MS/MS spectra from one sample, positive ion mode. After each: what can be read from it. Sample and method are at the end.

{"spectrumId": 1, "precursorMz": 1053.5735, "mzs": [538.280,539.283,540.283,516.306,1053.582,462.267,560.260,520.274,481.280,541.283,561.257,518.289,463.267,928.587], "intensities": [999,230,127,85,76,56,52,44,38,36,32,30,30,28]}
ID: Composition C52H90N2NaO14S2+; not identified further. Some main peaks are unassigned, so the spectrum may be mixed. It comes off at 256 s.

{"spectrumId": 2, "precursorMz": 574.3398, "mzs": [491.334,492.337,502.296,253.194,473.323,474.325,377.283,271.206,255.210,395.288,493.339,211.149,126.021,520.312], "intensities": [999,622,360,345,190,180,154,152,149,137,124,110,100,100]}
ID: C29H52NO8S+; most likely C29H51NO8S as [M+H]+. No structure assigned. It comes off at 259 s.

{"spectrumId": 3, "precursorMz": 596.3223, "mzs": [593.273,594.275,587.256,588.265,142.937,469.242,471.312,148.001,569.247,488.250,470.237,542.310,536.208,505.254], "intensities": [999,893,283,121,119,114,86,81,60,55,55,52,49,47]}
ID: Best ion formula, uncertain: C29H51NNaO8S+. This scan alone may not settle the call. Some main peaks are unassigned, so the spectrum may be mixed. It comes off at 260 s.

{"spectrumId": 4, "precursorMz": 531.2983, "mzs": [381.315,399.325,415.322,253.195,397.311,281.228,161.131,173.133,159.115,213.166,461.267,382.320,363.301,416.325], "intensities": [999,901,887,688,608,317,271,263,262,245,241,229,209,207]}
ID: Composition C27H47O8S+; not identified further. It comes off at 261 s.

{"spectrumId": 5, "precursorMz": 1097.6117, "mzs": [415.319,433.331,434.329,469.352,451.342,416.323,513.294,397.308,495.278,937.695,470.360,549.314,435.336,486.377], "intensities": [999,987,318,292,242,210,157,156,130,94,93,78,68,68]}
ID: Best ion formula, uncertain: C54H97O18S2+. It comes off at 261 s.

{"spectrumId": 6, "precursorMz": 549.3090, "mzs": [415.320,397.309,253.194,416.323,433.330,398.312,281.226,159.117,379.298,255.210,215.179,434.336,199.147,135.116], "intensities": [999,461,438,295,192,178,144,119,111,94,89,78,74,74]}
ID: Best ion formula, uncertain: C27H49O9S+. Another ion of the same compound would help confirm this. It comes off at 262 s.

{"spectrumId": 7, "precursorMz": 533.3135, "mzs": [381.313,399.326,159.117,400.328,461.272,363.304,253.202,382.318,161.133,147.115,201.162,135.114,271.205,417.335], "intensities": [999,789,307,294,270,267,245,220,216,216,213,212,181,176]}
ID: Composition C27H49O8S+; not identified further. Another ion of the same compound would help confirm this. Some main peaks are unassigned, so the spectrum may be mixed. It comes off at 262 s.

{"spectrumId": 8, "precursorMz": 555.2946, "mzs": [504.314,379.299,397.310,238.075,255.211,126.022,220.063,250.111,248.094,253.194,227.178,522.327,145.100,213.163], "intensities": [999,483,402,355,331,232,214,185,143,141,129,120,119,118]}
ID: Best ion formula, uncertain: C27H48NaO8S+. This scan alone may not settle the call. It comes off at 285 s.

{"spectrumId": 9, "precursorMz": 558.3458, "mzs": [504.313,379.300,255.210,238.074,397.309,126.022,505.316,220.063,250.111,248.094,227.180,253.194,380.302,145.101], "intensities": [999,587,488,437,434,433,370,290,270,240,199,199,167,166], "ann": ["C29H46NO4S+ loss of 3 H2O","C27H39O+ loss of C2H13NO6S","C19H27+","C8H16NO5S+","C27H41O2+ loss of C2H11NO5S","C2H8NO3S+","","C8H14NO4S+","C10H20NO4S+","C10H18NO4S+","C17H23+","","","C11H13+"]}
ID: [M+H]+ of C29H51NO7S; a weak lead is CC(CCCC(C)C1CCC2C3C(O)CC4CC(O)CCC4(C)C3CC(O)C12C)C(=O)NCCS(=O)(=O)O or something close to it. Confidence 0.51. It comes off at 286 s.
Ranked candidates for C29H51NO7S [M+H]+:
CC(CCCC(C)C1CCC2C3C(O)CC4CC(O)CCC4(C)C3CC(O)C12C)C(=O)NCCS(=O)(=O)O (27%)
CC(CCCC(C)C1C(O)CC2C3C(O)CC4CC(O)CCC4(C)C3CCC21C)C(=O)NCCS(=O)(=O)O (in silico) (6%)
CC(CCCC(C)C1CCC2C3C(O)CC4CC(O)CC(O)C4(C)C3CCC12C)C(=O)NCCS(=O)(=O)O (5%)
not listed (62%)

{"spectrumId": 10, "precursorMz": 450.3209, "mzs": [414.300,339.268,201.164,321.257,158.082,215.179,213.163,161.133,175.149,147.116,340.271,135.116,252.158,415.301], "intensities": [999,816,732,532,476,401,273,251,232,231,208,205,205,205], "ann": ["C26H40NO3+ loss of 2 H2O","C24H35O+ loss of C2H9NO4","C15H21+","C24H33+ loss of C2H11NO5","C7H12NO3+","C16H23+","C16H21+","C12H17+","C13H19+","C11H15+","","C10H15+","",""]}
ID: Likely Glycoursodeoxycholic acid, CC(CCC(=O)NCC(=O)O)C1CCC2C3C(O)CC4CC(O)CCC4(C)C3CCC12C (C26H43NO5, [M+H]+). Confidence 0.83. It comes off at 299 s.
Ranked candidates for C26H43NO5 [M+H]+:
Glycoursodeoxycholic acid, CC(CCC(=O)NCC(=O)O)C1CCC2C3C(O)CC4CC(O)CCC4(C)C3CCC12C (83%)
glycodeoxycholic acid, CC(CCC(=O)NCC(=O)O)C1CCC2C3CCC4CC(O)CCC4(C)C3CC(O)C12C (3%)
not listed (14%)

{"spectrumId": 11, "precursorMz": 399.3583, "mzs": [296.294,133.969,297.294,115.962,373.970,247.935,131.975,151.981,265.950,298.299,379.319,353.960], "intensities": [999,155,130,116,76,60,53,48,41,33,32,29], "ann": ["C19H38NO+ loss of C4H9NO2","","","","","","","","","","",""]}
ID: Likely pendecamaine, CCCCCCCCCCCCCCCC(=O)NCCC[N+](C)(C)CC(=O)[O-] or a close isomer (C23H46N2O3, [M+H]+). Confidence 0.72. It comes off at 349 s.
Ranked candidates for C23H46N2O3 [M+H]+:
pendecamaine, CCCCCCCCCCCCCCCC(=O)NCCC[N+](C)(C)CC(=O)[O-] (72%)
not listed (28%)

{"spectrumId": 12, "precursorMz": 526.3126, "mzs": [184.072,341.306,104.107,342.313,185.075,125.002,354.301,524.377,267.263,258.108,155.009,106.051,506.356], "intensities": [999,390,154,90,67,55,45,40,38,33,30,26,22], "ann": ["C5H15NO4P+","","C5H14NO+","","","","C21H40NO3+ loss of C3H9O6P","","","","","",""]}
ID: Tentatively the lipid LPS 18:0 (C24H48NO9P, [M+H]+). Confidence 0.57. It comes off at 381 s.

{"spectrumId": 13, "precursorMz": 556.4415, "mzs": [133.086,177.112,371.229,195.126,283.175,201.115,221.141,178.115,151.093,327.197,239.149,328.198,134.087,372.232], "intensities": [999,304,289,220,155,84,78,73,61,58,57,56,51,50], "ann": ["C6H13O3+","C8H17O4+","","","C12H27O7+","","","","","","C10H23O6+","","",""]}
ID: [M+NH4]+ of C28H58O9; a weak lead is Octaethylene glycol monododecyl ether, CCCCCCCCCCCCOCCOCCOCCOCCOCCOCCOCCOCCO or something close to it. Confidence 0.66. It comes off at 389 s.
Ranked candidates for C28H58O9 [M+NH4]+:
Octaethylene glycol monododecyl ether, CCCCCCCCCCCCOCCOCCOCCOCCOCCOCCOCCOCCO (66%)
not listed (34%)

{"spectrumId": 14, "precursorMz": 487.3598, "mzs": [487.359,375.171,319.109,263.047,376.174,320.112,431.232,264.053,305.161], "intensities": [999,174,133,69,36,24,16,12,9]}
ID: Best ion formula, uncertain: C25H52NaO7+. Another ion of the same compound would help confirm this. It comes off at 408 s.

{"spectrumId": 15, "precursorMz": 526.4307, "mzs": [133.086,327.202,177.111,375.171,283.172,328.208,319.112,239.151,178.117,263.047,184.070,221.136,341.307,431.238], "intensities": [999,679,513,296,193,148,127,112,101,97,71,71,64,54], "ann": ["","","","","","","","C13H21NO3+•","","","","","",""]}
ID: Best ion formula, uncertain: C27H60NO8+. The call may need more than this one scan. Confidence 0.76. It comes off at 408 s.
Ranked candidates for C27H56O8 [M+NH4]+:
CCCCCCCCCCCCCOCCOCCOCCOCCOCCOCCOCCO (8%)
CCCCCCCCCCCC(C)OCCOCCOCCOCCOCCOCCOCCO (in silico) (7%)
CC(C)CCCCCCCCCCOCCOCCOCCOCCOCCOCCOCCO (3%)
CCCCC(CCCC)(CCCC)OCCOCCOCCOCCOCCOCCOCCO (3%)
not listed (79%)

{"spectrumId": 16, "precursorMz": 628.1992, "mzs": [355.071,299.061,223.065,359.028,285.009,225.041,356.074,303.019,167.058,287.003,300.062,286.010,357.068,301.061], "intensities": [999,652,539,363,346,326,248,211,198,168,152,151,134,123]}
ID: Reads as siloxane background ion. Confidence 0.95. It comes off at 485 s.

{"spectrumId": 17, "precursorMz": 338.3414, "mzs": [135.117,114.091,107.086,338.342,121.101,97.102,109.102,100.076,149.132,95.086,111.081,97.066,125.096,303.306], "intensities": [999,720,715,712,709,690,618,598,595,540,525,479,437,429], "ann": ["C10H15+","C6H12NO+","C8H11+","C22H44NO+ precursor","C9H13+","C7H13+","C8H13+","C5H10NO+","C11H17+ loss of C11H27NO","C7H11+","C7H11O+","","C8H13O+",""]}
ID: Tentatively the lipid FA 22:1 amide (C22H43NO, [M+H]+). Confidence 0.51. It comes off at 496 s.

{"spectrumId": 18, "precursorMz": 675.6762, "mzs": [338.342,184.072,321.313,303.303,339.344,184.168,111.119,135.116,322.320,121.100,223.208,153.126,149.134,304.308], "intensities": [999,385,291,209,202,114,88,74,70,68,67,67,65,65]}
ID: The ion at 338.342 would be the monomer if this is a proton-bound dimer. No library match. No confident formula. It comes off at 496 s.

{"spectrumId": 19, "precursorMz": 366.3730, "mzs": [284.295,366.372,285.298], "intensities": [999,166,112], "ann": ["C18H38NO+ loss of C6H10","C24H48NO+ precursor",""]}
ID: Likely N-cyclohexyloctadecanamide, CCCCCCCCCCCCCCCCCC(=O)NC1CCCCC1 or a close isomer (C24H47NO, [M+H]+). Confidence 0.77. It comes off at 512 s.
Ranked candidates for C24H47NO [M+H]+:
N-cyclohexyloctadecanamide, CCCCCCCCCCCCCCCCCC(=O)NC1CCCCC1 (77%)
not listed (23%)

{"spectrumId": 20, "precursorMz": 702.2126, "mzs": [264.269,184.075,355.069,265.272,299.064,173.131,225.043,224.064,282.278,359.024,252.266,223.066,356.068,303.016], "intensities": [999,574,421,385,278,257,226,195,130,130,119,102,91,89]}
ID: Reads as siloxane background ion. This scan alone may not settle the call. Confidence 0.93. It comes off at 512 s.

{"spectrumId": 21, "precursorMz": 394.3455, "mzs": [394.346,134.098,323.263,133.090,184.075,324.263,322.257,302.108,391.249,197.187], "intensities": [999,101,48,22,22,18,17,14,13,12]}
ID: Best ion formula, uncertain: C28H44N+. This scan alone may not settle the call. It comes off at 521 s.

{"spectrumId": 22, "precursorMz": 537.5350, "mzs": [282.278,365.166,281.297,309.108,283.278,300.310,253.049,299.306,256.259,499.276,307.120,113.061,318.798,277.098], "intensities": [999,130,115,113,105,105,103,103,92,66,59,56,45,44], "ann": ["C18H36NO+","","","","","","","C18H39N2O+","","","","","",""]}
ID: Likely N-[2-(hexadecanoylamino)ethyl]hexadecanamide, CCCCCCCCCCCCCCCC(=O)NCCNC(=O)CCCCCCCCCCCCCCC or a close isomer (C34H68N2O2, [M+H]+). Likely class: Fatty Acyls. Confidence 0.71. It comes off at 522 s.
Ranked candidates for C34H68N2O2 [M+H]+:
N-[2-(hexadecanoylamino)ethyl]hexadecanamide, CCCCCCCCCCCCCCCC(=O)NCCNC(=O)CCCCCCCCCCCCCCC (71%)
not listed (29%)

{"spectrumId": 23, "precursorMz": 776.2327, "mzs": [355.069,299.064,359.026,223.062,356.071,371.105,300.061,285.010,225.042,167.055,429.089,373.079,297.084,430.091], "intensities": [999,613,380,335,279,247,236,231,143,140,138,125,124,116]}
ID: Reads as siloxane background ion. Confidence 0.95. It comes off at 533 s.

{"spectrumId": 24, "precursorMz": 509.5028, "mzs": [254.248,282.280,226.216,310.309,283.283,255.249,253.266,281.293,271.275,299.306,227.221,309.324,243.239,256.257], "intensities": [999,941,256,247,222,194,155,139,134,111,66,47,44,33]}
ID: [M+H]+ of C32H64N2O2; a weak lead is N-[2-(tetradecanoylamino)ethyl]hexadecanamide, CCCCCCCCCCCCCCCC(=O)NCCNC(=O)CCCCCCCCCCCCC or something close to it. It comes off at 553 s.

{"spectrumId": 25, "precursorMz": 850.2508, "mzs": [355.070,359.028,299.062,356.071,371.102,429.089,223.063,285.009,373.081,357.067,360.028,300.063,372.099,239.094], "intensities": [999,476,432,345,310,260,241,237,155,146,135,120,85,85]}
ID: Reads as siloxane background ion. Confidence 0.95. It comes off at 555 s.

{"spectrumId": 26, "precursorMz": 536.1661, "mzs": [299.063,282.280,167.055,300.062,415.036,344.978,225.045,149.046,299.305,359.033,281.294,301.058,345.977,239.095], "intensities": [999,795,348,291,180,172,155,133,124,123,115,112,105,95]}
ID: Reads as siloxane background ion. Confidence 0.95. It comes off at 555 s.

{"spectrumId": 27, "precursorMz": 547.3996, "mzs": [193.014,305.139,211.024,306.144,194.017,323.148,545.411,476.287,153.051,298.351,545.375,97.098,137.022,141.000], "intensities": [999,948,230,140,116,94,66,60,56,56,51,49,49,45], "ann": ["C9H5O5+","C17H21O5+","C9H7O6+","","","C17H23O6+","","","","","","","C7H5O3+",""]}
ID: C33H55O6+; most likely C33H54O6 as [M+H]+. No structure assigned. Confidence 0.95. It comes off at 563 s.
Ranked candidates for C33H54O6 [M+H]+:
Tris(2-ethylhexyl)trimellitate, CCCCC(CC)COC(=O)c1ccc(C(=O)OCC(CC)CCCC)c(C(=O)OCC(CC)CCCC)c1 (27%)
trioctyl benzene-1,2,4-tricarboxylate, CCCCCCCCOC(=O)c1ccc(C(=O)OCCCCCCCC)c(C(=O)OCCCCCCCC)c1 (19%)
tris(6-methylheptyl) benzene-1,2,4-tricarboxylate, CC(C)CCCCCOC(=O)c1ccc(C(=O)OCCCCCC(C)C)c(C(=O)OCCCCCC(C)C)c1 (5%)
trioctan-2-yl benzene-1,2,4-tricarboxylate, CCCCCCC(C)OC(=O)c1ccc(C(=O)OC(C)CCCCCC)c(C(=O)OC(C)CCCCCC)c1 (4%)
not listed (45%)

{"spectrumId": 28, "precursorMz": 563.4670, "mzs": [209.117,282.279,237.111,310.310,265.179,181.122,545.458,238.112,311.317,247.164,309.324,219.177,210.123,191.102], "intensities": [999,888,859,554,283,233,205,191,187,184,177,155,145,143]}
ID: Best ion formula, uncertain: C35H63O5+. It comes off at 568 s.

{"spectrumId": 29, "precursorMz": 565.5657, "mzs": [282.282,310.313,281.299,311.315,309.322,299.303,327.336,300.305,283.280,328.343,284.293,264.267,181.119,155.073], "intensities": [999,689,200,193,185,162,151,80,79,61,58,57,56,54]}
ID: Composition C36H73N2O2+; not identified further. This scan alone may not settle the call. It comes off at 570 s.

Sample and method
Source given for the study: Chordata
Acquired on: maXis
Animal group: birds
Method: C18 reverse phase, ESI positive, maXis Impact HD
Extract: methanol (100%)
Health: no disease reported
Material: feces (bile acid extract)
Study: TEST Bile Acids
Keywords: Bile Acids
